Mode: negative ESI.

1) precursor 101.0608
55.019 999 C3H3O- (loss of C2H6O)
59.014 169 C2H3O2- (loss of C3H6)
60.949 104
73.030 114 C3H5O2- (loss of C2H4)
83.014 162
101.061 517 precursor
Result: [M-H]- of C5H10O2; best candidate, uncertain: Ethyl propionate, CCOC(=O)CC. The spectrum may be mixed. RT = 4.9 min Collision energy 50.
Chance of each structure for C5H10O2 [M-H]-: 0.63 Ethyl propionate, CCOC(=O)CC | 0.04 2-methylbutanoate, CCC(C)C(=O)O | 0.33 other

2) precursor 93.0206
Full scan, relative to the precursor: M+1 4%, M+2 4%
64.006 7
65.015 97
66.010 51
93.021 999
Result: Ion C3HN4-, likely [M-H]- of C3H2N4; structure open. RT = 4.9 min Collision energy 40.

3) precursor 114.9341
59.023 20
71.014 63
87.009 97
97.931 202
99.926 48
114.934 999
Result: No formula scored well. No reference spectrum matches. The spectrum may be mixed. RT = 4.9 min Collision energy 40.

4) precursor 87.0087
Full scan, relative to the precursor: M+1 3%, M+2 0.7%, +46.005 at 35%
59.014 40 C2H3O2- (loss of CO)
72.993 8 C2HO3- (loss of CH2)
87.009 999 precursor
Result: Ion C3H3O3-, likely [M-H]- of C3H4O3; structure open. This scan alone may not settle the call. RT = 4.9 min Collision energy 20.
Chance of each structure for C3H4O3 [M-H]-: 0.23 Glycidic acid, O=C(O)C1CO1 | 0.08 Pyruvic acid, CC(=O)C(=O)O | 0.69 other

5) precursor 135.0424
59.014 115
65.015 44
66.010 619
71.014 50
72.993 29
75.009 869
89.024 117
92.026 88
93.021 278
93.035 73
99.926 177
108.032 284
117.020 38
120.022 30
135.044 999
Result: Ion C4H3N6-, likely [M-H]- of C4H4N6; structure open. The spectrum may be mixed. RT = 4.9 min Collision energy 40.

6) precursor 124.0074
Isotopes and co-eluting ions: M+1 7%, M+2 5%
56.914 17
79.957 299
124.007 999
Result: Ion C2H6NO3S-, likely [M-H]- of C2H7NO3S; structure open. This scan alone may not settle the call. RT = 4.9 min Collision energy 30.
Chance of each structure for C2H7NO3S [M-H]-: 0.44 Taurine, NCCS(=O)(=O)O | 0.03 dimethylsulfamic acid, CN(C)S(=O)(=O)O | 0.03 ethylsulfamic acid, CCNS(=O)(=O)O | 0.50 other

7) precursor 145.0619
57.034 138 C3H5O- (loss of C2H4N2O2)
59.014 167 C2H3O2- acetate or sugar cross-ring ion
66.010 356
68.010 136
70.977 143
71.014 647 C3H3O2- (loss of C2H6N2O)
87.009 229 C3H3O3- (loss of C2H6N2)
100.926 151
109.041 403 C5H5N2O- (loss of 2 H2O)
115.004 386
127.051 927 C5H7N2O2- (loss of H2O)
128.035 264 C5H6NO3- (loss of NH3)
137.023 128
145.062 999 precursor
Result: Likely Glutamine, NC(=O)CCC(N)C(=O)O (C5H10N2O3, [M-H]-). Likely class: Carboxylic acids and derivatives. The spectrum may be mixed. RT = 4.9 min Collision energy 30.
Chance of each structure for C5H10N2O3 [M-H]-: 0.79 Glutamine, NC(=O)CCC(N)C(=O)O | 0.21 other

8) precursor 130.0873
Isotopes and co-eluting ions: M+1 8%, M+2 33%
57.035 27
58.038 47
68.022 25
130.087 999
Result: Ion formula C6H12NO2-; adduct and structure open. RT = 4.9 min Collision energy 20.

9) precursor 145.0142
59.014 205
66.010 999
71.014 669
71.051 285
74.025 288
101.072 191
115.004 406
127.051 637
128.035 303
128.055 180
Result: Ion formula C5H5O5-; adduct and structure open. The spectrum may be mixed. RT = 4.9 min Collision energy 40.

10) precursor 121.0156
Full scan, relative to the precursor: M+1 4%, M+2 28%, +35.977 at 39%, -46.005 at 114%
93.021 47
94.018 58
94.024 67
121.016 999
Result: Tentative composition C4HN4O-. RT = 5.0 min Collision energy 40.

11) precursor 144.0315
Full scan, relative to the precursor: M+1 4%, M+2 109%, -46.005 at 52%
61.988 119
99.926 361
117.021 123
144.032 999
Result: Tentative composition C6H2N5-. RT = 5.0 min Collision energy 40.

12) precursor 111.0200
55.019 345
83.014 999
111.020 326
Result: Ion C4H3N2O2-, likely [M-H]- of C4H4N2O2; structure open. The spectrum may be mixed. RT = 5.0 min Collision energy 30.

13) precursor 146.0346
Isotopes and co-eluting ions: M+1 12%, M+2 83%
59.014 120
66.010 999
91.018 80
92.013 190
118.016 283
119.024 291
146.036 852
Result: Tentative composition C7H4N3O-. RT = 5.0 min Collision energy 40.

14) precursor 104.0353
74.025 999 C2H4NO2- (loss of CH2O)
100.099 181
104.035 450 precursor
Result: Ion C3H6NO3-, likely [M-H]- of C3H7NO3; structure open. This scan alone may not settle the call. The spectrum may be mixed. RT = 5.0 min Collision energy 50.
Chance of each structure for C3H7NO3 [M-H]-: 0.33 SERINE, NC(CO)C(=O)O | 0.67 other

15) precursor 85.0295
55.019 245 C3H3O- (loss of CH2O)
57.035 513 C3H5O- (loss of CO)
57.994 108
85.029 999 precursor
Result: [M-H]- of C4H6O2; best candidate, uncertain: Methacrylic acid, C=C(C)C(=O)O. The spectrum may be mixed. RT = 5.0 min Collision energy 10.
Chance of each structure for C4H6O2 [M-H]-: 0.53 Methacrylic acid, C=C(C)C(=O)O | 0.14 Crotonic acid, CC=CC(=O)O | 0.33 other

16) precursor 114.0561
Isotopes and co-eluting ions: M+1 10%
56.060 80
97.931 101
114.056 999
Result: Ion formula C5H8NO2-; adduct and structure open. This scan alone may not settle the call. RT = 5.0 min Collision energy 40.

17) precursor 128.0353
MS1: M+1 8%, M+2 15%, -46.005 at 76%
55.041 88
57.035 233 C3H5O- (loss of C2HNO2)
128.035 999 precursor
Result: Ion formula C5H6NO3-; adduct and structure open. This scan alone may not settle the call. RT = 5.0 min Collision energy 20.

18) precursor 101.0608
55.019 795 C3H3O- (loss of C2H6O)
57.035 262 C3H5O- (loss of C2H4O)
73.030 145 C3H5O2- (loss of C2H4)
101.061 999 precursor
Result: [M-H]- of C5H10O2; best candidate, uncertain: Ethyl propionate, CCOC(=O)CC. The spectrum may be mixed. RT = 5.0 min Collision energy 50.
Chance of each structure for C5H10O2 [M-H]-: 0.60 Ethyl propionate, CCOC(=O)CC | 0.04 2-methylbutanoate, CCC(C)C(=O)O | 0.36 other

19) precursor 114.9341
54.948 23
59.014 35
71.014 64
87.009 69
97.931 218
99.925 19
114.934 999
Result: No formula scored well. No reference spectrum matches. The spectrum may be mixed. RT = 5.0 min Collision energy 40.

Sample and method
Acquired on: Thermo Orbitrap Exploris 120
Sample metadata: run type: pooled QC; material: Colon; chromatography: HILIC; Premier ZHILIC column (2.1 × 100 mm, 1.7 μm)
Dataset: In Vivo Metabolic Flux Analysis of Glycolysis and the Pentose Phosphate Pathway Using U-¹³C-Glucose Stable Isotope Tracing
